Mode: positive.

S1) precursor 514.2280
[95.0492, 44] <C6H7O+>; [109.0648, 46] <C7H9O+>; [182.1542, 100] <C11H20NO+>; [383.1481, 45]; [387.1434, 47] <C21H23O7+>; [401.1629, 48]; [429.1528, 58]; [447.1697, 50]; [461.1801, 75] <C24H29O9+ (loss of 2 H2O + NH3)>; [479.1993, 58]
ID: Best ion formula, uncertain: C24H36NO11+. A better scan would help confirm this. Retention 6.3 min.

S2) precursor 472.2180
[299.1277, 73]; [317.1387, 60]; [327.1226, 68] <C19H19O5+>; [345.1335, 79] <C19H21O6+>; [359.1493, 100] <C20H23O6+>; [377.1602, 80] <C20H25O7+ (loss of C2H9NO3)>; [387.1438, 76] <C21H23O7+ (loss of CH11NO3)>; [405.1572, 98]; [419.1676, 81]; [437.1847, 100]
ID: C22H34NO10+; most likely C22H30O10 as [M+NH4]+. No structure assigned. Retention 6.3 min.

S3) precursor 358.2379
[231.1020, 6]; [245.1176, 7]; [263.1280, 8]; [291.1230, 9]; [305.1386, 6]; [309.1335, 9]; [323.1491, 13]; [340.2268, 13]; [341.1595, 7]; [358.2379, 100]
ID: Best ion formula, uncertain: C22H32NO3+. Retention 6.3 min.

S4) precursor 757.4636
[91.0542, 13] <C7H7+>; [93.0701, 12] <C7H9+>; [101.0598, 11] <C5H9O2+>; [107.0857, 40] <C8H11+>; [115.0390, 12] <C5H7O3+>; [135.0806, 98] <C9H11O+>; [675.4030, 19] <C40H55N2O7+ (loss of C2H10O3)>; [689.4169, 51] <C41H57N2O7+ (loss of CH8O3)>; [707.4280, 100] <C41H59N2O8+ (loss of CH6O2)>; [725.4381, 94] <C41H61N2O9+ (loss of CH4O)>
ID: Best ion formula, uncertain: C42H65N2O10+. Another ion of the same compound would help confirm this. Retention 6.4 min.

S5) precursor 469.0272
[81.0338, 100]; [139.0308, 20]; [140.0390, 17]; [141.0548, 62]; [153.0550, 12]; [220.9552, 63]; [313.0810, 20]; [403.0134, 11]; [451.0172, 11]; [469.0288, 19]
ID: Neutral losses: H2O to 451.0172. Low-mass fragments fit 153.0550 C8H9O3+, 141.0548 C7H9O3+, 81.0338 C5H5O+. Ranked ion formulas (unconfirmed): C19H19O8P2S+ (score 0.10, explains 93%). Retention 6.5 min.

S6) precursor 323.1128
[121.0649, 14] <C8H9O+>; [203.1068, 14] <C13H15O2+>; [217.0499, 30] <C12H9O4+>; [217.1224, 14] <C14H17O2+>; [235.0603, 39] <C12H11O5+ (loss of C4H8O2)>; [245.1176, 20] <C15H17O3+ (loss of CH2O4)>; [259.0603, 41] <C14H11O5+ (loss of C2H8O2)>; [277.0711, 100] <C14H13O6+ (loss of C2H6O)>; [291.0869, 30] <C15H15O6+ (loss of CH4O)>; [309.0974, 29] <C15H17O7+ (loss of CH2)>
ID: C16H19O7+; most likely C16H18O7 as [M+H]+. No structure assigned. Retention 6.5 min.

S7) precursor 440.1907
[152.0707, 55] <C8H10NO2+>; [345.1334, 74] <C19H21O6+ (loss of C2H9NO3)>; [359.1490, 56] <C20H23O6+ (loss of CH7NO3)>; [373.1277, 56] <C20H21O7+ (loss of CH9NO2)>; [387.1814, 60]; [391.1386, 60] <C20H23O8+ (loss of CH7NO)>; [405.1534, 100]; [405.1935, 68]; [408.2129, 78]; [423.1594, 68]
ID: Composition C21H30NO9+; not identified further. Retention 6.5 min.

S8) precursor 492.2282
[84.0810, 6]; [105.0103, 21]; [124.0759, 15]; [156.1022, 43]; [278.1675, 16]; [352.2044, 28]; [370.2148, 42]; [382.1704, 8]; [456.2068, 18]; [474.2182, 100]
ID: Neutral losses: H2O to 474.2182, 2 H2O to 456.2068. Low-mass fragments fit 156.1022 C8H14NO2+, 124.0759 C7H10NO+, 84.0810 C5H10N+. Ranked ion formulas (unconfirmed): C28H36ClNNaO3+ (score 0.10, explains 97%). Retention 6.5 min.

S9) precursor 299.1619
[83.0857, 32] <C6H11+>; [98.9842, 21] <H4O4P+>; [101.0962, 37] <C6H13O+>; [124.9999, 7] <C2H6O4P+>; [143.0105, 18] <C2H8O5P+>; [189.0912, 6]; [199.0731, 100] <C6H16O5P+>; [207.1015, 6]; [221.1171, 6]; [299.1631, 31] <C12H28O6P+ (precursor)>
ID: Likely Bis(2-butoxyethyl) hydrogen phosphate, CCCCOCCOP(=O)(O)OCCOCCCC or a close isomer (C12H27O6P, [M+H]+). Likely class: Organic phosphoric acids and derivatives. Retention 6.6 min.
Structure candidates for C12H27O6P [M+H]+, most likely first: 28% Bis(2-butoxyethyl) hydrogen phosphate, CCCCOCCOP(=O)(O)OCCOCCCC; 72% not listed

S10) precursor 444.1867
[317.1387, 65] <C18H21O5+>; [331.1540, 87] <C19H23O5+>; [349.1278, 100] <C18H21O7+ (loss of C2H9NO3)>; [359.1492, 85]; [377.1222, 78]; [377.1600, 85]; [391.1754, 68]; [395.1330, 68] <C19H23O9+ (loss of CH7NO)>; [409.1479, 73]; [409.1864, 80]
ID: C20H30NO10+; most likely C20H26O10 as [M+NH4]+. No structure assigned. Retention 6.6 min.

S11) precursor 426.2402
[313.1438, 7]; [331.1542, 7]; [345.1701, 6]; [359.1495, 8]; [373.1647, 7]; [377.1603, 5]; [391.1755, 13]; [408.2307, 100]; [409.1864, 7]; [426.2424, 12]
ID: Neutral losses: H2O to 408.2307. Ranked ion formulas (unconfirmed): C22H37NO5P+ (score 0.84, explains 52%). The first would be C22H36NO5P as [M+H]+. Retention 6.7 min.

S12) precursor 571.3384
[93.0699, 11] <C7H9+>; [95.0494, 12] <C6H7O+>; [105.0701, 12] <C8H9+>; [107.0857, 11] <C8H11+>; [109.0649, 9] <C7H9O+>; [150.0916, 11] <C9H12NO+>; [178.1227, 11] <C11H16NO+>; [509.3376, 10] <C31H45N2O4+ (loss of CH2O3)>; [527.3488, 100] <C31H47N2O5+ (loss of CO2)>; [571.3353, 34] <C32H47N2O7+ (precursor)>
ID: C32H47N2O7+; most likely C32H46N2O7 as [M+H]+. No structure assigned. A better scan would help confirm this. Retention 6.7 min.

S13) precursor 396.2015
[257.1174, 55]; [303.1230, 86] <C17H19O5+ (loss of C3H11NO2)>; [317.1385, 57] <C18H21O5+ (loss of C2H9NO2)>; [331.1176, 60]; [331.1546, 54] <C19H23O5+ (loss of CH7NO2)>; [345.1700, 71]; [349.1285, 68]; [363.1435, 100]; [363.1813, 100]; [381.1544, 82]
ID: C20H30NO7+; most likely C20H26O7 as [M+NH4]+. No structure assigned. Retention 6.7 min.

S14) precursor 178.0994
[83.0858, 44] <C6H11+ (loss of C2H6ClNO)>; [86.0602, 10] <C4H8NO+ (loss of C4H9Cl)>; [97.1013, 67] <C7H13+ (loss of CH4ClNO)>; [100.0758, 7] <C5H10NO+ (loss of C3H7Cl)>; [100.1121, 11] <C6H14N+ (loss of C2H3ClO)>; [107.0856, 10]; [125.0962, 31]; [142.1229, 9] <C8H16NO+ (loss of HCl)>; [146.0601, 6]; [178.0996, 100] <C8H17ClNO+ (precursor)>
ID: [M+H]+ of C8H16ClNO; best candidate, uncertain: 8-chlorooctanamide, NC(=O)CCCCCCCCl. Likely class: Fatty Acyls. Retention 6.8 min.
Structure candidates for C8H16ClNO [M+H]+, most likely first: 64% 8-chlorooctanamide, NC(=O)CCCCCCCCl; 36% not listed

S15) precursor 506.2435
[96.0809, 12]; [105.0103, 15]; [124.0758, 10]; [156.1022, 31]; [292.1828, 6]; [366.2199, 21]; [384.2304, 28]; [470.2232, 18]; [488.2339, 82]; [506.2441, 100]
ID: Neutral losses: H2O to 488.2339, 2 H2O to 470.2232. Low-mass fragments fit 156.1022 C8H14NO2+, 124.0758 C7H10NO+, 96.0809 C6H10N+. Retention 6.8 min.

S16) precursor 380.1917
[101.0598, 67] <C5H9O2+>; [111.0441, 48] <C6H7O2+>; [115.0755, 18] <C6H11O2+>; [129.0547, 77] <C6H9O3+>; [143.0705, 21] <C7H11O3+>; [203.0912, 37] <C9H15O5+>; [217.1067, 39] <C10H17O5+>; [345.1568, 100]; [363.1438, 23]; [363.1815, 28]
ID: C16H30NO9+; most likely C16H26O9 as [M+NH4]+. No structure assigned. Likely class: Glycerolipids. Retention 6.9 min.

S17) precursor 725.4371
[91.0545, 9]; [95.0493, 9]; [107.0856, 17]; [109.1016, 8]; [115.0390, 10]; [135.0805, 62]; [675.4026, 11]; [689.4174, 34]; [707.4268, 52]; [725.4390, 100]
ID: Neutral losses: H2O to 707.4268, 2 H2O to 689.4174. Ranked ion formulas (unconfirmed): C41H61N2O9+ (score 0.62, explains 100%). The first would be C41H60N2O9 as [M+H]+. Under C41H61N2O9+: fragments: 707.4268 C41H59N2O8+, 689.4174 C41H57N2O7+, 675.4026 C40H55N2O7+, 135.0805 C9H11O+, 115.0390 C5H7O3+, 109.1016 C8H13+, 107.0856 C8H11+, 95.0493 C6H7O+, 91.0545 C7H7+. Retention 6.9 min.

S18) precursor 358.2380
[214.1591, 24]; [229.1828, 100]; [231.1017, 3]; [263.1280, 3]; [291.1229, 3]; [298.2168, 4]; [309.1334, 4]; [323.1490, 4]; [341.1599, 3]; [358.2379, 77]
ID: Ranked ion formulas (unconfirmed): C22H32NO3+ (score 0.61, explains 62%). The first would be C22H31NO3 as [M+H]+. Retention 7.0 min.

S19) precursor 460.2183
[287.1278, 50]; [301.1074, 49]; [315.1226, 62] <C18H19O5+>; [333.1331, 66] <C18H21O6+>; [347.1492, 61] <C19H23O6+>; [361.1279, 51] <C19H21O7+ (loss of C2H13NO3)>; [365.1599, 65] <C19H25O7+ (loss of C2H9NO3)>; [375.1437, 52] <C20H23O7+ (loss of CH11NO3)>; [393.1549, 100] <C20H25O8+ (loss of CH9NO2)>; [425.1853, 56]
ID: C21H34NO10+; most likely C21H30O10 as [M+NH4]+. No structure assigned. Retention 7.0 min.

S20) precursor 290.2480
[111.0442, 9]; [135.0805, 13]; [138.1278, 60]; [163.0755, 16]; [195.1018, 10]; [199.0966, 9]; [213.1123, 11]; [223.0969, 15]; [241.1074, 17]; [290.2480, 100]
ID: Best ion formula, uncertain: C19H32NO+. A better scan would help confirm this. Retention 7.0 min.

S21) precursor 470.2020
[315.1225, 51]; [343.1171, 51] <C19H19O6+>; [357.1326, 56]; [357.1703, 63] <C21H25O5+>; [375.1436, 71] <C20H23O7+ (loss of C2H9NO3)>; [403.1375, 57]; [403.1764, 61]; [417.1532, 55]; [421.1425, 71]; [435.1550, 100]
ID: Composition C22H32NO10+; not identified further. Retention 7.0 min.

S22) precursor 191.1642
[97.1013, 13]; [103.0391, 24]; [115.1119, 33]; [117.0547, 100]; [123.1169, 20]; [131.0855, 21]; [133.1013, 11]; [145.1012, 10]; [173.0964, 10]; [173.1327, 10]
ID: Best ion formula, uncertain: C10H23O3+. Some main peaks are unassigned, so the spectrum may be mixed. Retention 7.0 min.

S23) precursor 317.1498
[93.0700, 24] <C7H9+>; [107.0857, 16] <C8H11+>; [119.0857, 18] <C9H11+>; [121.0649, 16] <C8H9O+>; [147.0806, 16] <C10H11O+>; [207.1017, 18] <C12H15O3+>; [243.1127, 16] <C14H15N2O2+ (loss of C3H6O2)>; [257.1299, 93]; [268.1255, 17]; [285.1236, 100] <C16H17N2O3+ (loss of CH4O)>
ID: Best ion formula, uncertain: C17H21N2O4+. Retention 7.1 min.

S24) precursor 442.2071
[117.0911, 100] <C6H13O2+>; [123.0805, 18] <C8H11O+>; [175.1331, 41] <C9H19O3+>; [183.1019, 19] <C10H15O3+>; [233.1749, 17] <C12H25O4+>; [329.1391, 16] <C19H21O5+>; [347.1498, 19] <C19H23O6+ (loss of C2H9NO3)>; [375.1443, 18] <C20H23O7+ (loss of CH9NO2)>; [393.1553, 16] <C20H25O8+ (loss of CH7NO)>; [407.1704, 20] <C21H27O8+ (loss of H2O + NH3)>
ID: C21H32NO9+; most likely C21H28O9 as [M+NH4]+. No structure assigned. Retention 7.2 min.

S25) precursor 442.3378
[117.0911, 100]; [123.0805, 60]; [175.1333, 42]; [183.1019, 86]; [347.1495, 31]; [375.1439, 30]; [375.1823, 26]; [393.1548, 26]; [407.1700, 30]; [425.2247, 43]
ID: Likely PPG (7), CC(O)COC(C)COC(C)COC(C)COC(C)COC(C)COC(C)CO or a close isomer (C21H44O8, [M+NH4]+). Some main peaks are unassigned, so the spectrum may be mixed. Retention 7.2 min.

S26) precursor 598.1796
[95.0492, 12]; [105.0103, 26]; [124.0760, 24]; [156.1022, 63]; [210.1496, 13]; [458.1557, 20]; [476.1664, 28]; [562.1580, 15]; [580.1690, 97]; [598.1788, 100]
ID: Neutral losses: H2O to 580.1690, 2 H2O to 562.1580. Low-mass fragments fit 156.1022 C8H14NO2+, 124.0760 C7H10NO+, 95.0492 C6H7O+. Ranked ion formulas (unconfirmed): C23H39Cl2NNaO11+ (score 0.12, explains 100%). Retention 7.2 min.

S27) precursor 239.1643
[105.0336, 100] <C7H5O+>; [119.0857, 14] <C9H11+>; [123.0806, 13] <C8H11O+>; [133.1013, 8] <C10H13+>; [161.0963, 14] <C11H13O+ (loss of C3H10O2)>; [163.0755, 92]; [179.1068, 13] <C11H15O2+ (loss of C3H8O)>; [193.1588, 14] <C13H21O+ (loss of CH2O2)>; [207.1020, 8]; [221.1538, 14] <C14H21O2+ (loss of H2O)>
ID: C14H23O3+; most likely C14H22O3 as [M+H]+. No structure assigned. Retention 7.3 min.

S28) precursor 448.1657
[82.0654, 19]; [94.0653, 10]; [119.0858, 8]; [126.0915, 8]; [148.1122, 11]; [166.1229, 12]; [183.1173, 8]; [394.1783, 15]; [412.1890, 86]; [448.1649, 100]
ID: Neutral losses: HCl to 412.1890. Low-mass fragments fit 166.1229 C10H16NO+, 148.1122 C10H14N+, 126.0915 C7H12NO+, 119.0858 C9H11+, 94.0653 C6H8N+, 82.0654 C5H8N+. Retention 7.3 min.

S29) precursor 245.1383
[93.0700, 9] <C7H9+>; [107.0856, 20] <C8H11+>; [125.0962, 30] <C8H13O+>; [135.0805, 18] <C9H11O+>; [153.0911, 100] <C9H13O2+ (loss of C3H8O3)>; [163.0755, 6] <C10H11O2+ (loss of C2H10O3)>; [167.1069, 7] <C10H15O2+ (loss of C2H6O3)>; [181.0861, 34] <C10H13O3+ (loss of C2H8O2)>; [199.0966, 23] <C10H15O4+ (loss of C2H6O)>; [213.1122, 9] <C11H17O4+ (loss of CH4O)>
ID: Tentatively dimethyl 4-oxodecanedioate, COC(=O)CCCCCC(=O)CCC(=O)OC or a related isomer (C12H20O5, [M+H]+). Retention 7.3 min.
Structure candidates for C12H20O5 [M+H]+, most likely first: 38% dimethyl 4-oxodecanedioate, COC(=O)CCCCCC(=O)CCC(=O)OC; 4% dimethyl 5-oxodecanedioate, COC(=O)CCCCC(=O)CCCC(=O)OC; 3% dimethyl 2-(3-oxobutyl)hexanedioate, COC(=O)CCCC(CCC(C)=O)C(=O)OC; 55% not listed

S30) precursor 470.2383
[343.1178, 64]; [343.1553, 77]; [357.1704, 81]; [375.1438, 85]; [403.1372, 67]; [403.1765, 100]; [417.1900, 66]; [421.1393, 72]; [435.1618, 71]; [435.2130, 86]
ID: C23H36NO9+; most likely C23H32O9 as [M+NH4]+. No structure assigned. Retention 7.4 min.

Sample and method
Acquired on: Q Exactive
Run details: run type: standard; material: DOM standard
Data set: Moorea2021 Diel PearlJam Recharge
Tags: Coral reefs, DOM
